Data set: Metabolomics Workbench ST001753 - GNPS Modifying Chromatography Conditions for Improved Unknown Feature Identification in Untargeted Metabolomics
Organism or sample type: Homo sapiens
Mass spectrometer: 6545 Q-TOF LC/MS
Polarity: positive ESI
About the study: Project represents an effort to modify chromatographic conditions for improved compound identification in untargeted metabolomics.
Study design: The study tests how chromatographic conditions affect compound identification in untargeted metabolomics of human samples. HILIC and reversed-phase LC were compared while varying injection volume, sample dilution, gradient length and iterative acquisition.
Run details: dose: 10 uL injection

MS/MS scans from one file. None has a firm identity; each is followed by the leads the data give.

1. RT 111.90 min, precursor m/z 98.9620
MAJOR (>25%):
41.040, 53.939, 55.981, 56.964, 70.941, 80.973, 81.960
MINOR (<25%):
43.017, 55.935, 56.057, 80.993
Likely inorganic or metal-containing ion. Estimated probability 0.80.

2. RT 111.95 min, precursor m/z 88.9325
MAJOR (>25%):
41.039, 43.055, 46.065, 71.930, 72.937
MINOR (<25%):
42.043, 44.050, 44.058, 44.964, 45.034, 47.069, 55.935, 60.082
Likely iron adduct ion: FeHO2+. Estimated probability 0.97.

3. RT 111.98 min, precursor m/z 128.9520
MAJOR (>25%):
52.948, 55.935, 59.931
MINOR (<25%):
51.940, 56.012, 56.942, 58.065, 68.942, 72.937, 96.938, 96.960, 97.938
Likely inorganic or metal-containing ion. Estimated probability 0.80.

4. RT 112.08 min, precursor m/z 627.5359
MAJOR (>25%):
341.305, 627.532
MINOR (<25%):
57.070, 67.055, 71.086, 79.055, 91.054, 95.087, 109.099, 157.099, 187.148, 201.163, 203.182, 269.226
Formula candidates: C41H71O4+ 0.58. The first would be C41H70O4 as [M+H]+. Assuming C41H71O4+: assigned ions: 341.305 C21H41O3+, 269.226 C20H29+, 201.163 C15H21+, 187.148 C14H19+, 91.054 C7H7+, 71.086 C5H11+, 67.055 C5H7+, 57.070 C4H9+. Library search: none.

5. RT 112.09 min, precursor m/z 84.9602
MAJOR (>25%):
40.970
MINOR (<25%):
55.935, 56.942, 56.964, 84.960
Likely inorganic or metal-containing ion. Estimated probability 0.80.

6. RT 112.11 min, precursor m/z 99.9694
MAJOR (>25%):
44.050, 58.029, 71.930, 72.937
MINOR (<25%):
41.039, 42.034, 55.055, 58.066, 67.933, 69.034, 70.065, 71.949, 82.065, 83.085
No confident formula. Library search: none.

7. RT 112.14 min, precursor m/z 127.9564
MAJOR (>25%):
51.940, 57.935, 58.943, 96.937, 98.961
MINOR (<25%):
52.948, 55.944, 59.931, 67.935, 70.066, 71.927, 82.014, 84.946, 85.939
Likely inorganic or metal-containing ion. Estimated probability 0.80.

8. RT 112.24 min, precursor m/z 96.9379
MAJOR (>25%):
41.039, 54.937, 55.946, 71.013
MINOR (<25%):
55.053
Likely inorganic or metal-containing ion. Estimated probability 0.80.

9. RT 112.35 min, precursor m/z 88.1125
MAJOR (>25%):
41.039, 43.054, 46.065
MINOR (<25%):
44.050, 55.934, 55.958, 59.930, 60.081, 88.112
C5H14N+; most likely C5H13N as [M+H]+. No structure assigned. Likely class: Organonitrogen compounds. Estimated probability 0.89.
Assigned peaks: 41.039 = C3H5+ | 43.054 = C3H7+ | 44.050 = C2H6N+ | 46.065 = C2H8N+ | 60.081 = C3H10N+ | 88.112 = precursor
Possible structures for C5H13N [M+H]+ (probability): N-ethylpropan-1-amine, CCCNCC, p=0.16 | N,N-dimethylpropan-1-amine, CCCN(C)C, p=0.08 | N-ethylpropan-2-amine, CCNC(C)C, p=0.04 | methanidyl-methyl-propan-2-ylazanium, [CH2-][NH+](C)C(C)C, p=0.03 | something else, p=0.69

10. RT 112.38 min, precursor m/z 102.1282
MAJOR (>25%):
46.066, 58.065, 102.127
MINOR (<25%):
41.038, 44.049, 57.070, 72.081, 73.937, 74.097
[M+H]+ of C6H15N, probably Triethylamine, CCN(CC)CC. Likely class: Organonitrogen compounds. Estimated probability 0.80.
Assigned peaks: 41.038 = C3H5+ | 44.049 = C2H6N+ | 46.066 = C2H8N+ | 57.070 = C4H9+ | 58.065 = C3H8N+ | 72.081 = C4H10N+ | 74.097 = C4H12N+ | 102.127 = precursor
Possible structures for C6H15N [M+H]+ (probability): Triethylamine, CCN(CC)CC, p=0.80 | something else, p=0.20

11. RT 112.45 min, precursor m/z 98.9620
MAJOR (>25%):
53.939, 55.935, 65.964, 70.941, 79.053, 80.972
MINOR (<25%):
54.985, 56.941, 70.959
Likely inorganic or metal-containing ion. Estimated probability 0.80.

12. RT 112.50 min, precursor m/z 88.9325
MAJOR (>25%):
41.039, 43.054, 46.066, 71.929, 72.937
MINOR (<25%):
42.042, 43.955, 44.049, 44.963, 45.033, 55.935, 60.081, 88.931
Likely iron adduct ion: FeHO2+. Estimated probability 0.97.

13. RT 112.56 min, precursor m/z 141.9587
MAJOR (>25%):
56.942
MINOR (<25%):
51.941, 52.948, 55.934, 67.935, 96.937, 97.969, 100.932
Likely inorganic or metal-containing ion. Estimated probability 0.80.

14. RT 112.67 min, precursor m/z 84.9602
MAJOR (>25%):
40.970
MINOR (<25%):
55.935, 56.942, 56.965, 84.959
Likely inorganic or metal-containing ion. Estimated probability 0.80.

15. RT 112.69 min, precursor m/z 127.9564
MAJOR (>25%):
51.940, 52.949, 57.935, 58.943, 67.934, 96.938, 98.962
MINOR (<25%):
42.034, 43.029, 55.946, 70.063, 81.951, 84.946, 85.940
Likely inorganic or metal-containing ion. Estimated probability 0.80.
